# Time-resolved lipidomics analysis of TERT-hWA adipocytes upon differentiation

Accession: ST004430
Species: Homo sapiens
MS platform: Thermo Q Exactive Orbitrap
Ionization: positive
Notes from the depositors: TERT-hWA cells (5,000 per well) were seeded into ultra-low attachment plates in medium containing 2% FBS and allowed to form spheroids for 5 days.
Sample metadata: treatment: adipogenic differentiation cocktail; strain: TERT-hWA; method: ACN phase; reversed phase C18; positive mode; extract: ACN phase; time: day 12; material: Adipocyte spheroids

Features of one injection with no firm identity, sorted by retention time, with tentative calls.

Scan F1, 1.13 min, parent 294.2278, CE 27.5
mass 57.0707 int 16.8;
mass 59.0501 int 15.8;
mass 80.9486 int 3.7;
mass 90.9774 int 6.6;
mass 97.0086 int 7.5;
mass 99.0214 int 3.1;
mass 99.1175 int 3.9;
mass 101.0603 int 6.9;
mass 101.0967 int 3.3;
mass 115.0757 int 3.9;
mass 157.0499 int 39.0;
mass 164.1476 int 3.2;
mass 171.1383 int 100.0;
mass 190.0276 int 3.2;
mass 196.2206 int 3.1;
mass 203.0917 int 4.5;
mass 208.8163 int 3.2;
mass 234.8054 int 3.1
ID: Tentative composition C14H32NO5+. This ion alone may not settle the call. Much of the strong signal is not assigned to this ion. The spectrum may be mixed.

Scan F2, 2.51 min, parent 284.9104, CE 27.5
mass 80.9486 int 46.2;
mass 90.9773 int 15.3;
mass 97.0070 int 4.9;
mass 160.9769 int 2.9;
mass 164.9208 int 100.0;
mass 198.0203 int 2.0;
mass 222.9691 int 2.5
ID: Reads as inorganic or metal-containing ion. The spectrum may be mixed.

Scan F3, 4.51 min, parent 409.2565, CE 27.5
mass 69.0707 int 11.8 ann C5H9+;
mass 71.0863 int 42.9 ann C5H11+;
mass 84.9302 int 13.0;
mass 89.0604 int 100.0;
mass 90.0638 int 18.2;
mass 90.9773 int 43.0;
mass 97.0055 int 15.8;
mass 97.0081 int 29.1;
mass 99.0811 int 58.3 ann C6H11O+;
mass 107.0708 int 20.8 ann C4H11O3+;
mass 117.0916 int 21.0 ann C6H13O2+;
mass 124.8887 int 12.7;
mass 133.0863 int 47.0;
mass 158.9645 int 17.5;
mass 164.9210 int 38.0;
mass 195.1232 int 44.1 ann C8H19O5+;
mass 196.1266 int 25.0;
mass 204.9138 int 23.6;
mass 204.9568 int 13.8;
mass 222.8800 int 27.7;
mass 224.8766 int 12.6;
mass 251.0476 int 22.3;
mass 252.0507 int 19.0;
mass 262.9539 int 16.4;
mass 271.1910 int 85.7 ann C15H27O4+;
mass 293.1728 int 31.7 ann C15H26NaO4+;
mass 390.9286 int 12.6;
mass 409.2568 int 52.3 ann precursor
ID: Tentatively Tricaproin (C6:0), CCCCCC(=O)OCC(COC(=O)CCCCC)OC(=O)CCCCC or a related isomer (C21H38O6, [M+Na]+). The spectrum may be mixed.
Chance of each structure for C21H38O6 [M+Na]+: 46% Tricaproin (C6:0), CCCCCC(=O)OCC(COC(=O)CCCCC)OC(=O)CCCCC; 3% 1,1-di(hexanoyloxy)propyl hexanoate, CCCCCC(=O)OC(CC)(OC(=O)CCCCC)OC(=O)CCCCC; 51% something else

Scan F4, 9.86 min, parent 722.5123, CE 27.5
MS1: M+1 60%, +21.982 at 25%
mass 65.8902 int 100.0;
mass 67.0551 int 51.5 ann C5H7+;
mass 79.0550 int 33.3 ann C6H7+;
mass 81.0707 int 43.1 ann C6H9+;
mass 91.0549 int 39.6 ann C7H7+;
mass 93.0706 int 44.3 ann C7H9+;
mass 95.0862 int 42.8 ann C7H11+;
mass 97.0069 int 35.1;
mass 97.0654 int 21.1 ann C6H9O+;
mass 105.0704 int 25.3 ann C8H9+;
mass 107.0861 int 35.1 ann C8H11+;
mass 109.1016 int 33.6 ann C8H13+;
mass 117.0703 int 27.9 ann C9H9+;
mass 119.0860 int 40.7 ann C9H11+;
mass 121.1016 int 33.6 ann C9H13+;
mass 129.0551 int 27.8 ann C6H9O3+;
mass 129.0705 int 16.6 ann C10H9+;
mass 131.0859 int 41.7 ann C10H11+;
mass 133.1015 int 26.9 ann C10H13+;
mass 135.1173 int 20.7 ann C10H15+;
mass 145.1016 int 23.5 ann C11H13+;
mass 146.9823 int 18.3;
mass 184.0737 int 35.3 ann C5H15NO4P+;
mass 201.1642 int 17.8 ann C15H21+;
mass 266.2849 int 46.4 ann C18H36N+;
mass 279.2685 int 18.0 ann C19H35O+;
mass 359.2587 int 98.3 ann C23H35O3+;
mass 364.2620 int 69.1 ann C18H39NO4P+
ID: Tentative composition C41H73NO7P+. Class: Glycerophospholipids.

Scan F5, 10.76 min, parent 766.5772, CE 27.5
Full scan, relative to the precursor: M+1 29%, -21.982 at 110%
mass 60.0816 int 4.8 ann C3H10N+;
mass 102.1283 int 100.0 ann C6H16N+;
mass 103.1316 int 27.0;
mass 146.9817 int 2.2;
mass 184.0737 int 24.8 ann C5H15NO4P+
ID: Composition C44H81NO7P+; not identified further. Class: Glycerophospholipids. A better scan would help confirm this.

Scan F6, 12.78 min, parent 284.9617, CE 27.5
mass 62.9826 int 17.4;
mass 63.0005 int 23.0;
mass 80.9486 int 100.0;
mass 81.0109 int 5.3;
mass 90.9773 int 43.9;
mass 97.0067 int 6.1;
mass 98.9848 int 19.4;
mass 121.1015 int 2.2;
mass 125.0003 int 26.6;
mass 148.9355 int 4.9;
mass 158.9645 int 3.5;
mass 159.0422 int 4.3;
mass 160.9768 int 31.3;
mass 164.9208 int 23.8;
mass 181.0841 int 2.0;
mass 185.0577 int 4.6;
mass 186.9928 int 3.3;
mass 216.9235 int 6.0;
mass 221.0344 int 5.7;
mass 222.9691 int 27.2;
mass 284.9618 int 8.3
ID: C6H12Cl3O4P, seen as [M+H]+; assigned to Tris(2-chloroethyl) phosphate, O=P(OCCCl)(OCCCl)OCCCl. Much of the strong signal is not assigned to this ion. The spectrum may be mixed.

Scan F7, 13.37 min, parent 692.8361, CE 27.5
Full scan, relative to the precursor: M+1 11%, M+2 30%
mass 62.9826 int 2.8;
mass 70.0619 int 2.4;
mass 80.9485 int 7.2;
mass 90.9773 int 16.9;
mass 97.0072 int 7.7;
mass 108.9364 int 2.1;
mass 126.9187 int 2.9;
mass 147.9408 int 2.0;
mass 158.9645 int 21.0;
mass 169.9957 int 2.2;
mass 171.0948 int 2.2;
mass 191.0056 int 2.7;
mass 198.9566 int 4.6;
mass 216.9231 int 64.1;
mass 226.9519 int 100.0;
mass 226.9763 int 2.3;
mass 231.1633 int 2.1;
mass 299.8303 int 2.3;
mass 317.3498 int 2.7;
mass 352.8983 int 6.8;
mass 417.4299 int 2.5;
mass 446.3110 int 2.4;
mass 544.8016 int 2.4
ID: Reads as inorganic or metal-containing ion.

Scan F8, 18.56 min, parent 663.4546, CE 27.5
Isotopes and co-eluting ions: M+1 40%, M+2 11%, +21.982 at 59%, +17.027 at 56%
mass 55.0297 int 4.6;
mass 57.0707 int 2.4;
mass 66.0725 int 15.5;
mass 90.9773 int 2.5;
mass 97.0079 int 4.6;
mass 158.9644 int 3.0;
mass 226.9517 int 3.4;
mass 383.1414 int 4.4 ann C22H24O4P+;
mass 439.2043 int 28.9 ann C26H32O4P+;
mass 495.2299 int 3.1;
mass 495.2671 int 100.0 ann C30H40O4P+;
mass 495.3049 int 2.1;
mass 551.2878 int 2.4;
mass 551.3295 int 37.8 ann C34H48O4P+;
mass 555.3241 int 9.4;
mass 607.3917 int 7.1 ann C38H56O4P+;
mass 611.3867 int 5.7
ID: [M+H]+ of C42H63O4P, probably Tris(2,4-di-tert-butylphenyl)phosphate, CC(C)(C)c1ccc(OP(=O)(Oc2ccc(C(C)(C)C)cc2C(C)(C)C)Oc2ccc(C(C)(C)C)cc2C(C)(C)C)c(C(C)(C)C)c1. Class: Organic phosphoric acids and derivatives.
Chance of each structure for C42H63O4P [M+H]+: 76% Tris(2,4-di-tert-butylphenyl)phosphate, CC(C)(C)c1ccc(OP(=O)(Oc2ccc(C(C)(C)C)cc2C(C)(C)C)Oc2ccc(C(C)(C)C)cc2C(C)(C)C)c(C(C)(C)C)c1; 4% tris(3,5-ditert-butylphenyl) phosphate, CC(C)(C)c1cc(OP(=O)(Oc2cc(C(C)(C)C)cc(C(C)(C)C)c2)Oc2cc(C(C)(C)C)cc(C(C)(C)C)c2)cc(C(C)(C)C)c1; 20% something else

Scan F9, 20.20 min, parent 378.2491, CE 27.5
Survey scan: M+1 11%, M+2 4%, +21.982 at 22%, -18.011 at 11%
mass 57.0708 int 7.2 ann C4H9+ (*CCCC);
mass 65.9538 int 4.3;
mass 71.0862 int 4.3 ann C5H11+;
mass 73.0292 int 10.5 ann C3H5O2+;
mass 88.1128 int 4.4;
mass 89.0604 int 4.9 ann C4H9O2+;
mass 90.9772 int 7.7;
mass 97.0061 int 9.8;
mass 97.0088 int 5.5;
mass 102.1282 int 6.5;
mass 106.9511 int 5.1;
mass 110.0135 int 4.3;
mass 129.0186 int 61.2 ann C5H5O4+;
mass 133.0863 int 8.9 ann C6H13O3+;
mass 151.0970 int 8.0 ann C6H15O4+;
mass 157.0137 int 12.4 ann C6H5O5+;
mass 185.0813 int 100.0 ann C9H13O4+;
mass 245.1388 int 7.3 ann C12H21O5+ (*C(O)(CC(=O)OCCCC)C(=O)OCCCC);
mass 256.1768 int 4.7;
mass 259.1547 int 10.2 ann C13H23O5+;
mass 267.9991 int 4.3;
mass 297.9360 int 4.2
ID: [M+NH4]+ of C18H32O7, probably Tributyl citrate, CCCCOC(=O)CC(O)(CC(=O)OCCCC)C(=O)OCCCC. Class: Carboxylic acids and derivatives.
Chance of each structure for C18H32O7 [M+NH4]+: 78% Tributyl citrate, CCCCOC(=O)CC(O)(CC(=O)OCCCC)C(=O)OCCCC; 5% tris(2-methylpropyl) 2-hydroxypropane-1,2,3-tricarboxylate, CC(C)COC(=O)CC(O)(CC(=O)OCC(C)C)C(=O)OCC(C)C; 17% something else

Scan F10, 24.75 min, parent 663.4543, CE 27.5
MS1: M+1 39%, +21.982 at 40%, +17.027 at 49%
mass 55.0297 int 4.0;
mass 57.0707 int 4.6 ann C4H9+ (*C(C)(C)C);
mass 66.0703 int 5.7;
mass 66.0723 int 4.6;
mass 90.9774 int 3.1;
mass 97.0069 int 3.3;
mass 226.9520 int 2.8;
mass 383.1417 int 3.0;
mass 439.2043 int 27.2 ann C26H32O4P+;
mass 495.2668 int 100.0 ann C30H40O4P+;
mass 495.2945 int 2.0;
mass 551.3291 int 38.4 ann C34H48O4P+;
mass 555.3244 int 10.9;
mass 607.3925 int 7.7 ann C38H56O4P+;
mass 611.3870 int 6.1
ID: [M+H]+ of C42H63O4P, probably Tris(2,4-di-tert-butylphenyl)phosphate, CC(C)(C)c1ccc(OP(=O)(Oc2ccc(C(C)(C)C)cc2C(C)(C)C)Oc2ccc(C(C)(C)C)cc2C(C)(C)C)c(C(C)(C)C)c1. Class: Organic phosphoric acids and derivatives.
Chance of each structure for C42H63O4P [M+H]+: 77% Tris(2,4-di-tert-butylphenyl)phosphate, CC(C)(C)c1ccc(OP(=O)(Oc2ccc(C(C)(C)C)cc2C(C)(C)C)Oc2ccc(C(C)(C)C)cc2C(C)(C)C)c(C(C)(C)C)c1; 4% tris(3,5-ditert-butylphenyl) phosphate, CC(C)(C)c1cc(OP(=O)(Oc2cc(C(C)(C)C)cc(C(C)(C)C)c2)Oc2cc(C(C)(C)C)cc(C(C)(C)C)c2)cc(C(C)(C)C)c1; 19% something else
